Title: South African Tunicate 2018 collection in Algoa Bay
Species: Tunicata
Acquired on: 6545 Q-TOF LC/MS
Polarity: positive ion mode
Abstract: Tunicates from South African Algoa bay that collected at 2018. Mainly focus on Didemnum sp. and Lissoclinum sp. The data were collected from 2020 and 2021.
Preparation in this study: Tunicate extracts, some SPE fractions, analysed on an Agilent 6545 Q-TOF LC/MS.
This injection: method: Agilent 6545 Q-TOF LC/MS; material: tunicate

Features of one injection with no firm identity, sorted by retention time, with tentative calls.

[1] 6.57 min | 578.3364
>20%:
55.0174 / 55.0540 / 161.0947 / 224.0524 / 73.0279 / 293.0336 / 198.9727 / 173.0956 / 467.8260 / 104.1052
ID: Small ions: 73.0279 C3H5O2+, 55.0540 C4H7+, 55.0174 C3H3O+. No confident formula. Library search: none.

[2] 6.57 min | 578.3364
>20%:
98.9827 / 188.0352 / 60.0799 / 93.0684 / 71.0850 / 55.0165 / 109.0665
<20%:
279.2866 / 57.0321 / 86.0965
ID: Small ions: 86.0965 C5H12N+, 71.0850 C5H11+, 60.0799 C3H10N+. No confident formula. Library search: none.

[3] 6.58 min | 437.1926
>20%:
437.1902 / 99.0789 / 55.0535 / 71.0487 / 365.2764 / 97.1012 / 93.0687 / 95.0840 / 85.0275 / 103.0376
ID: Small ions: 97.1012 C7H13+, 85.0275 C4H5O2+, 55.0535 C4H7+. No confident formula. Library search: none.

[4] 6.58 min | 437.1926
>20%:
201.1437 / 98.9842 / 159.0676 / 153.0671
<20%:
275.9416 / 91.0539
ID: Best ion formula, uncertain: C24H30NaO6+. A better scan would help confirm this. Some main peaks are unassigned, so the spectrum may be mixed.

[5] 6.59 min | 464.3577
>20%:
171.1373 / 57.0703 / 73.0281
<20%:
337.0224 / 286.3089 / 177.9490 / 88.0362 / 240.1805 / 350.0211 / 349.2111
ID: Likely Tetraethylene glycol di(2-ethylhexanoate), CCCCC(CC)C(=O)OCCOCCOCCOCCOC(=O)C(CC)CCCC (C24H46O7, [M+NH4]+). Confidence 0.79.
Peak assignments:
57.0703: C4H9+ (piece *CCCC)
73.0281: C3H5O2+
171.1373: C10H19O2+ (piece *CCOC(=O)C(CC)CCCC)
286.3089: C18H40NO+
Candidates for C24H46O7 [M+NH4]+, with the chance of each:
0.79 Tetraethylene glycol di(2-ethylhexanoate), CCCCC(CC)C(=O)OCCOCCOCCOCCOC(=O)C(CC)CCCC
0.21 other

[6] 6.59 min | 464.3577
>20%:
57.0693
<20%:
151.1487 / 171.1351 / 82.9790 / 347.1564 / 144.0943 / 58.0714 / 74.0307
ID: Likely Tetraethylene glycol di(2-ethylhexanoate), CCCCC(CC)C(=O)OCCOCCOCCOCCOC(=O)C(CC)CCCC (C24H46O7, [M+NH4]+). A better scan would help confirm this. Confidence 0.85.
Peak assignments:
57.0693: C4H9+ (piece *CCCC)
151.1487: C11H19+
Candidates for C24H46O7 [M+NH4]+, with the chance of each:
0.85 Tetraethylene glycol di(2-ethylhexanoate), CCCCC(CC)C(=O)OCCOCCOCCOCCOC(=O)C(CC)CCCC
0.15 other

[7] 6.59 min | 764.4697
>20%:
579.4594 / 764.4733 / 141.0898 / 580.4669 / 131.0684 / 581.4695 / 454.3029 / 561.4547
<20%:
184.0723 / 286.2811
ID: Best ion formula, uncertain: C38H71NO12P+. Confidence 0.81.
Peak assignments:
454.3029: C21H44NO9+
579.4594: C35H63O6+
580.4669: C31H67NO6P+
581.4695: C35H66O4P+
764.4733: precursor

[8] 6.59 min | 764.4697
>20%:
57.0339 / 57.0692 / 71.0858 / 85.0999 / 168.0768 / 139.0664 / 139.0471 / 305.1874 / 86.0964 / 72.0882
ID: Tentatively the lipid PS 32:2;O2 (C38H70NO12P, [M+H]+). A better scan would help confirm this. Confidence 0.68.
Peak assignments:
57.0339: C3H5O+
57.0692: C4H9+
71.0858: C5H11+
86.0964: C5H12N+
305.1874: C15H30O4P+

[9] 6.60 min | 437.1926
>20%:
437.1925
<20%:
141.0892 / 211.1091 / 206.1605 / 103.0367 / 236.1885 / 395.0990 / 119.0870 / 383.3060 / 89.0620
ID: Best ion formula, uncertain: C24H30NaO6+. A better scan would help confirm this.

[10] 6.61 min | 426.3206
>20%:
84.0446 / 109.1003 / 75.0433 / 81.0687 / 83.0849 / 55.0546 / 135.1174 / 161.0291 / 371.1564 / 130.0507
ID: Ion C24H44NO5+, likely [M+H]+ of C24H43NO5; structure open. Confidence 0.78.
Peak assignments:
55.0546: C4H7+
75.0433: C3H7O2+
83.0849: C6H11+
84.0446: C4H6NO+
109.1003: C8H13+
130.0507: C5H8NO3+
135.1174: C10H15+

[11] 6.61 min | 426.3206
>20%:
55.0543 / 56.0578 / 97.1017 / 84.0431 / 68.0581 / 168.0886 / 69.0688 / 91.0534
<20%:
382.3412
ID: Best ion formula, uncertain: C24H44NO5+. A better scan would help confirm this. Confidence 0.72.
Peak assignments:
55.0543: C4H7+
91.0534: C7H7+
97.1017: C7H13+

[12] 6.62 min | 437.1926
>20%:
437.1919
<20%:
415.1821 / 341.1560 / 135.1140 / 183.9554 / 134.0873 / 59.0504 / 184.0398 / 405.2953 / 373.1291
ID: Best ion formula, uncertain: C24H30NaO6+. A better scan would help confirm this.

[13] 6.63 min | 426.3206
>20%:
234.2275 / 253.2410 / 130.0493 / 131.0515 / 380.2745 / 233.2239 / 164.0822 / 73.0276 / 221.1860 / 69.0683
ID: Best ion formula, uncertain: C24H44NO5+. A better scan would help confirm this.

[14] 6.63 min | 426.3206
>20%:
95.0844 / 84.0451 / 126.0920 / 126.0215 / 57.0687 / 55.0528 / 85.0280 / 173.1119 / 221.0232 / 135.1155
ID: Best ion formula, uncertain: C24H44NO5+.

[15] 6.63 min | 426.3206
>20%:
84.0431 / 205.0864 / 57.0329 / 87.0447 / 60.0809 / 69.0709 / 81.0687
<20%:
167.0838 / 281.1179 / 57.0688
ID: Best ion formula, uncertain: C24H44NO5+.

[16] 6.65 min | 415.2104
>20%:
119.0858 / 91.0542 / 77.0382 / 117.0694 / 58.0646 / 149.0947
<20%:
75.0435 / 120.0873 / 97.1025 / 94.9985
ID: Best ion formula, uncertain: C24H31O6+. Confidence 0.79.
Peak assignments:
75.0435: C3H7O2+
77.0382: C6H5+
91.0542: C7H7+
117.0694: C9H9+
119.0858: C9H11+
Candidates, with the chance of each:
0.15 Schizandrin, COc1cc2c(c(OC)c1OC)-c1c(cc(OC)c(OC)c1OC)CC(C)(O)C(C)C2 as [M+H-H2O]+
0.04 Dimethyldibenzylidene sorbitol, Cc1ccc(C2OC3COC(c4ccc(C)c(C)c4)OC3C(C(O)CO)O2)cc1C as [M+H]+
0.81 other

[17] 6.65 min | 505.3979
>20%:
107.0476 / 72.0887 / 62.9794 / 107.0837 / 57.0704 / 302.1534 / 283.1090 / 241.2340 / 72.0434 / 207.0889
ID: Small ions: 57.0704 C4H9+. No confident formula. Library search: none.

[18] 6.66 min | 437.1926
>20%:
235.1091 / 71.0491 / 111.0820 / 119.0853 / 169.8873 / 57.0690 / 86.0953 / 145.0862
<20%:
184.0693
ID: Small ions: 145.0862 C7H13O3+, 119.0853 C9H11+, 57.0690 C4H9+. No confident formula. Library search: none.

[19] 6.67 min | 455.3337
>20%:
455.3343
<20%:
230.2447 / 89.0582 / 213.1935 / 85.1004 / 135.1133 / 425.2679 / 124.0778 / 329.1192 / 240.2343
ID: Best ion formula, uncertain: C24H48NaO6+. A better scan would help confirm this.

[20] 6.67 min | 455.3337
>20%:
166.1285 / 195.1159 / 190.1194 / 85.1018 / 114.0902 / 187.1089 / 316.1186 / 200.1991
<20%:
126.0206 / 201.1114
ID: Best ion formula, uncertain: C24H48NaO6+. A better scan would help confirm this.

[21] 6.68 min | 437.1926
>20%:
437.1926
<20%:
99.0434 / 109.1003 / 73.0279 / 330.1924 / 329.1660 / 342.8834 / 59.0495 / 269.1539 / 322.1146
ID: Best ion formula, uncertain: C24H30NaO6+. A better scan would help confirm this.

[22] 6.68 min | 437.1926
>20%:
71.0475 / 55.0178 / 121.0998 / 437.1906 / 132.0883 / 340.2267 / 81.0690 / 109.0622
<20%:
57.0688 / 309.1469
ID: Best ion formula, uncertain: C24H30NaO6+. A better scan would help confirm this.

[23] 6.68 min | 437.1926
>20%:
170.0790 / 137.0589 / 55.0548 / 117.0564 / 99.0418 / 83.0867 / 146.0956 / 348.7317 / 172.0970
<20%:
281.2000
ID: Best ion formula, uncertain: C24H30NaO6+. A better scan would help confirm this. Some main peaks are unassigned, so the spectrum may be mixed.

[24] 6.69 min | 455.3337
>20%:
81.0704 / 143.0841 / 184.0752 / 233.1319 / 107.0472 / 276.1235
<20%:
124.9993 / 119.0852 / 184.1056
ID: Small ions: 119.0852 C9H11+, 81.0704 C6H9+. No confident formula. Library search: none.

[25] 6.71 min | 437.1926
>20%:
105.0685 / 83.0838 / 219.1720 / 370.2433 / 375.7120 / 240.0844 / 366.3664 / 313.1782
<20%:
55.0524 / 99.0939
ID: Best ion formula, uncertain: C24H30NaO6+. A better scan would help confirm this. Some main peaks are unassigned, so the spectrum may be mixed.

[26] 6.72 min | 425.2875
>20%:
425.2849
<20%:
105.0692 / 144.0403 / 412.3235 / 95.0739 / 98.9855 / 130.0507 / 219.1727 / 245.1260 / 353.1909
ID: The ion is C22H42NaO6+. This ion alone may not settle the call.

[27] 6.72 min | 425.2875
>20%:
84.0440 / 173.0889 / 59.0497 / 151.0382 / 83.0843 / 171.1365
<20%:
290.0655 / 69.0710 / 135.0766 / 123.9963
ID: The ion is C22H42NaO6+. This ion alone may not settle the call. Some main peaks are unassigned, so the spectrum may be mixed.

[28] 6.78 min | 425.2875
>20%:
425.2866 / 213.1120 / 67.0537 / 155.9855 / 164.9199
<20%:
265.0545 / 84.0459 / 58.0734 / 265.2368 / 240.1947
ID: Best ion formula, uncertain: C22H42NaO6+. This ion alone may not settle the call.

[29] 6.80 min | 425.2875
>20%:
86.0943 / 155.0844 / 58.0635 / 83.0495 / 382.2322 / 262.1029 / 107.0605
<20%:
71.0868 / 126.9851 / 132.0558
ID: Best ion formula, uncertain: C22H42NaO6+. This ion alone may not settle the call. Some main peaks are unassigned, so the spectrum may be mixed.

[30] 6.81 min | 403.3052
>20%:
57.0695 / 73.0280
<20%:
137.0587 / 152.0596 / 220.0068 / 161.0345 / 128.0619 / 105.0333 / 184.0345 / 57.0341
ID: [M+H]+ of C22H42O6; best candidate, uncertain: Triethylene glycol bis(2-ethylhexanoate), CCCCC(CC)C(=O)OCCOCCOCCOC(=O)C(CC)CCCC. Confidence 0.56.
Peak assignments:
57.0341: C3H5O+
57.0695: C4H9+
73.0280: C3H5O2+
105.0333: C7H5O+
137.0587: C8H9O2+
Candidates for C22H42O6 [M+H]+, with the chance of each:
0.56 Triethylene glycol bis(2-ethylhexanoate), CCCCC(CC)C(=O)OCCOCCOCCOC(=O)C(CC)CCCC
0.11 Span 40, CCCCCCCCCCCCCCCC(=O)OCC(O)C1OCC(O)C1O
0.33 other
